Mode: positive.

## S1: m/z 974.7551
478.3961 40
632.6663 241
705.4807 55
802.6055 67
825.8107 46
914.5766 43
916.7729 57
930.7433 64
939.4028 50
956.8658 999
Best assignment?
Ion formula probably C54H104NO13+. A better scan would help confirm this. Some main peaks are unassigned, so the spectrum may be mixed. Retention 1451 s.

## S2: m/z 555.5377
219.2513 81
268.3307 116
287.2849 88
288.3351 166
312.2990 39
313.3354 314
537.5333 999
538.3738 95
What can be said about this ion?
Ion formula probably C35H71O4+. This ion alone may not settle the call. Retention 1463 s.

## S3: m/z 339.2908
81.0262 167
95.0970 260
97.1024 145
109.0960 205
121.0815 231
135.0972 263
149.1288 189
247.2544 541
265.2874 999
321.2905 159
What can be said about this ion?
Ion formula probably C21H39O3+. A better scan would help confirm this. Some main peaks are unassigned, so the spectrum may be mixed. Retention 1469 s.

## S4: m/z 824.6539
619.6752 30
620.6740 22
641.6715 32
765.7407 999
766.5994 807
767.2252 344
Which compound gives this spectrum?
Ion formula probably C46H92NNaO7P+. This ion alone may not settle the call. Some main peaks are unassigned, so the spectrum may be mixed. Retention 1449 s.

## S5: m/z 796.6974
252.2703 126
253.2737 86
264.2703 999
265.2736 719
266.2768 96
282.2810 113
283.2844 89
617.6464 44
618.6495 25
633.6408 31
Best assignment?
Probably HexCer 42:1;O2, C48H93NO8, as [M+H-H2O]+. What was isolated is the M+2 isotope of that ion. Retention 1481 s.

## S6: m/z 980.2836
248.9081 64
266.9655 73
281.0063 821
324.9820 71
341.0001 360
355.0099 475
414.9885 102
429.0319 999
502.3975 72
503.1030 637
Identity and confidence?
Reads as siloxane background ion. A better scan would help confirm this. Retention 1490 s.

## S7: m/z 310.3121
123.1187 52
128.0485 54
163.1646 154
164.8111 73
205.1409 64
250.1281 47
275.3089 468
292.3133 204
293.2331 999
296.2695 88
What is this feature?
Ion formula probably C20H40NO+. A better scan would help confirm this. Some main peaks are unassigned, so the spectrum may be mixed. Retention 1487 s.

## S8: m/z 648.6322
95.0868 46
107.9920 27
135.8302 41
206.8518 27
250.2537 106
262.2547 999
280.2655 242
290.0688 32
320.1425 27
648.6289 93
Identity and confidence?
A weak lead: Cer 42:2;O2, C42H81NO3, [M+H]+. Retention 1488 s.
Peak formulas, by exact mass: 95.0868 C7H11+; 250.2537 C17H32N+; 262.2547 C18H32N+; 280.2655 C18H34NO+; 648.6289 precursor

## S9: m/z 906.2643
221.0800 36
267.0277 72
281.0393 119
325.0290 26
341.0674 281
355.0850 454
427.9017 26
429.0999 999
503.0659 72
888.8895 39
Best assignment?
Reads as siloxane background ion. A better scan would help confirm this. Retention 1461 s.

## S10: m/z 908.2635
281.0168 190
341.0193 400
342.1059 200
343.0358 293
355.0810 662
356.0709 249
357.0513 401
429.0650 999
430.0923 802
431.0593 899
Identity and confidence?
Reads as siloxane background ion. A better scan would help confirm this. Retention 1461 s.

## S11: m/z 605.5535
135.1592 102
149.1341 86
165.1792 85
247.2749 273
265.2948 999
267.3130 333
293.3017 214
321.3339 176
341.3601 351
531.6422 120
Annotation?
Ion formula probably C39H73O4+. Some main peaks are unassigned, so the spectrum may be mixed. Retention 1468 s.

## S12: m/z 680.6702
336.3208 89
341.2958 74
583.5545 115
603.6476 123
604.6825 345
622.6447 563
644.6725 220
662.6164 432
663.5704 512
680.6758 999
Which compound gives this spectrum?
Reads as inorganic or metal-containing ion. Retention 1483 s.

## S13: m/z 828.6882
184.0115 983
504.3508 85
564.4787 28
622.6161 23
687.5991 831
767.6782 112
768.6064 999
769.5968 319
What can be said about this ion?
Ion formula probably C48H95NO7P+. A better scan would help confirm this. Retention 1495 s.

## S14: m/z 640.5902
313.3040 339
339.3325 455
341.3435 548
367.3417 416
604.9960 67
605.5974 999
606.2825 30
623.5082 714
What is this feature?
Ion formula probably C39H78NO5+. A better scan would help confirm this. Some main peaks are unassigned, so the spectrum may be mixed. Retention 1466 s.

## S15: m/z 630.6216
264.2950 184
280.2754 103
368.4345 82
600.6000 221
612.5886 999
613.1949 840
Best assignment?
Ion formula probably C42H80NO2+. A better scan would help confirm this. Some main peaks are unassigned, so the spectrum may be mixed. Retention 1486 s.

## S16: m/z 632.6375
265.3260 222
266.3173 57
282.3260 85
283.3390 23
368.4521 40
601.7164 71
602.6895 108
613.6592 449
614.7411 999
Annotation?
The ion is C42H82NO2+. A better scan would help confirm this. Some main peaks are unassigned, so the spectrum may be mixed. Retention 1478 s.

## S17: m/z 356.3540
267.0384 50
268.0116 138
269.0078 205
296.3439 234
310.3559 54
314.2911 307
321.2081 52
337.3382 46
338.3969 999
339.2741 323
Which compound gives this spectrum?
The ion is C22H46NO2+. Some main peaks are unassigned, so the spectrum may be mixed. Retention 1489 s.

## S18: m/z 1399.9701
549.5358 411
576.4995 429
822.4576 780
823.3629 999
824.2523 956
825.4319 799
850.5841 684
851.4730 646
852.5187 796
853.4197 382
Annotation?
Ion formula probably C77H141O17P2+. This ion alone may not settle the call. Some main peaks are unassigned, so the spectrum may be mixed. Retention 1487 s.

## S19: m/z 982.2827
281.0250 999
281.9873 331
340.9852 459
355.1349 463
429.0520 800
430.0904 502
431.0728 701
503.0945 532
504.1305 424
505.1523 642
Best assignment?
Reads as siloxane background ion. A better scan would help confirm this. Retention 1491 s.

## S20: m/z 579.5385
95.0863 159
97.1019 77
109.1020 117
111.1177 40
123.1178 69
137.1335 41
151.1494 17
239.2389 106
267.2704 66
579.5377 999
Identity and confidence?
Ion formula probably C37H71O4+. Retention 1463 s.
Peak formulas, by exact mass: 95.0863 C7H11+; 97.1019 C7H13+; 109.1020 C8H13+; 111.1177 C8H15+; 123.1178 C9H15+; 137.1335 C10H17+; 151.1494 C11H19+; 239.2389 C16H31O+; 267.2704 C18H35O+; 579.5377 precursor

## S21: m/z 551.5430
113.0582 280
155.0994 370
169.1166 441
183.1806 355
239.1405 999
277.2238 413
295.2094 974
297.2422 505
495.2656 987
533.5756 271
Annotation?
No formula scored well. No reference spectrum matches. Retention 1493 s.

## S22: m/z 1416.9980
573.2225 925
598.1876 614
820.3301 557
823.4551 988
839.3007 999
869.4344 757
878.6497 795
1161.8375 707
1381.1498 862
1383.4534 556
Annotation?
Ion formula probably C77H144NO17P2+. Retention 1482 s.

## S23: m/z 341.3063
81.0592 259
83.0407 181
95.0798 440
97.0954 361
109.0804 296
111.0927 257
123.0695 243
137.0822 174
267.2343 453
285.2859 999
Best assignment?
Ion formula probably C21H41O3+. A better scan would help confirm this. Some main peaks are unassigned, so the spectrum may be mixed. Retention 1469 s.

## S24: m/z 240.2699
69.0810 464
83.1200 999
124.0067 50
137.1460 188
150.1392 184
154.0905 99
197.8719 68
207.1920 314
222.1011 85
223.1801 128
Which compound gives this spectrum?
Ion formula probably C16H34N+. A better scan would help confirm this. Some main peaks are unassigned, so the spectrum may be mixed. Retention 1459 s.

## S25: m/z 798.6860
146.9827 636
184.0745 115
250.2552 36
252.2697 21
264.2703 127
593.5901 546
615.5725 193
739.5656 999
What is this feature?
Ion formula probably C47H92NO8+. A better scan would help confirm this. Some main peaks are unassigned, so the spectrum may be mixed. Retention 1453 s.

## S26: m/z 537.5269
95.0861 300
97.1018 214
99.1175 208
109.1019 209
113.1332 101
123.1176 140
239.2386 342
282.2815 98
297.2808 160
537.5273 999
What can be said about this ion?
Tentative formulas, best first: C35H69O3+ 0.84. Top candidate: [M+H]+ of C35H68O3. Assuming C35H69O3+: peaks explained: 297.2808 C19H37O2+, 239.2386 C16H31O+, 123.1176 C9H15+, 113.1332 C8H17+, 109.1019 C8H13+, 99.1175 C7H15+, 97.1018 C7H13+, 95.0861 C7H11+. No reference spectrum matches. Retention 1472 s.

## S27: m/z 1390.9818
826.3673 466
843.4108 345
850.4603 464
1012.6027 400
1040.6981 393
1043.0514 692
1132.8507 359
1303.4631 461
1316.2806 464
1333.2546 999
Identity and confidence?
Ion formula probably C75H142NO17P2+. A better scan would help confirm this. Retention 1484 s.

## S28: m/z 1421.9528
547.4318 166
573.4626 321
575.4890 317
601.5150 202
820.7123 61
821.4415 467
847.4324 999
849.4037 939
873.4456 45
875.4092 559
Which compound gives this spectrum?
Ion formula probably C77H140NaO17P2+. This ion alone may not settle the call. Some main peaks are unassigned, so the spectrum may be mixed. Retention 1485 s.

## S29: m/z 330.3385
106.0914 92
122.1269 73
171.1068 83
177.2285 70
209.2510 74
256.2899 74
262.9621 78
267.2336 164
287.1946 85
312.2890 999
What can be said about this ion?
Ion formula probably C20H44NO2+. Some main peaks are unassigned, so the spectrum may be mixed. Retention 1485 s.

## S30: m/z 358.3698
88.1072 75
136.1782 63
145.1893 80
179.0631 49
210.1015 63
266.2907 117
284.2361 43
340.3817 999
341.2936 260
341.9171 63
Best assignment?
Ion formula probably C22H48NO2+. Retention 1452 s.

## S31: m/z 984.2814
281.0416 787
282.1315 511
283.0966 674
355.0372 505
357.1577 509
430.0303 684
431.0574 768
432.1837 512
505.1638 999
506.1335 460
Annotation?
Reads as siloxane background ion. A better scan would help confirm this. Retention 1493 s.

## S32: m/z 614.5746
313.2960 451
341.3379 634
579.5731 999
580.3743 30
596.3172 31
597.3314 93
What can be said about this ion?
Ion formula probably C37H76NO5+. A better scan would help confirm this. Some main peaks are unassigned, so the spectrum may be mixed. Retention 1464 s.

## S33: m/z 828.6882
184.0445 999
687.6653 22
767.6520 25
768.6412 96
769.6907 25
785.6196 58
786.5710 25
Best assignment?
Ion formula probably C48H95NO7P+. A better scan would help confirm this. Retention 1457 s.

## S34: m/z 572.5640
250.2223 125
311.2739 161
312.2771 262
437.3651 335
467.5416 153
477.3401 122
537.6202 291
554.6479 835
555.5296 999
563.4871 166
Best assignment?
Ion formula probably C35H74NO4+. A better scan would help confirm this. Retention 1474 s.

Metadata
Source: Homo sapiens
Acquired on: LTQ Orbitrap Velos
Preparation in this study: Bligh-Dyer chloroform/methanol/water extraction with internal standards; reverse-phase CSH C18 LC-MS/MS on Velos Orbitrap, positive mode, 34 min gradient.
Treatment: viral protein orf9b plasmid
Material: cells
Time: 48 h
Strain: HEK293T
Project: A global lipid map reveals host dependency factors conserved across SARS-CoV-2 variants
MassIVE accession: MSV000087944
